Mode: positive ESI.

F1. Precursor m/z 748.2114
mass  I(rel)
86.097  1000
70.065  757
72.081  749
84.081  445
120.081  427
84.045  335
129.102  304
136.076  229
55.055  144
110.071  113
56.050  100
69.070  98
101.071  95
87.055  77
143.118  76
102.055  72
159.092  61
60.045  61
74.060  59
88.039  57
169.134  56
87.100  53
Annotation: Low-mass fragments fit 169.134 C9H17N2O+, 159.092 C10H11N2+, 143.118 C7H15N2O+, 136.076 C8H10NO+, 129.102 C6H13N2O+, 120.081 C8H10N+, 110.071 C5H8N3+, 102.055 C4H8NO2+, 101.071 C4H9N2O+, 88.039 C3H6NO2+, 87.055 C3H7N2O+, 86.097 C5H12N+, 84.081 C5H10N+, 84.045 C4H6NO+, 74.060 C3H8NO+, 72.081 C4H10N+, 70.065 C4H8N+, 69.070 C5H9+, 60.045 C2H6NO+, 56.050 C3H6N+, 55.055 C4H7+. Commonly read as 136.076 (tyrosine immonium), 120.081 (phenylalanine immonium), 86.097 (leucine or isoleucine immonium), though other structures fit. No formula scored well. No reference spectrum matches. Retention time: 277 s.

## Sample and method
Organism: Mus musculus
Acquired on: Q Exactive
Study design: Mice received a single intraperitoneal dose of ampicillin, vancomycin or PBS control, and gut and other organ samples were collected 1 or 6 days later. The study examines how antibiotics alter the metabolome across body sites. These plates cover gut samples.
Extract: methanol-water (1:1)
Material: liver
Method: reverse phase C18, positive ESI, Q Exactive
Project: ABX 3D Mouse Plates 1-16
Keywords: 3DMouse
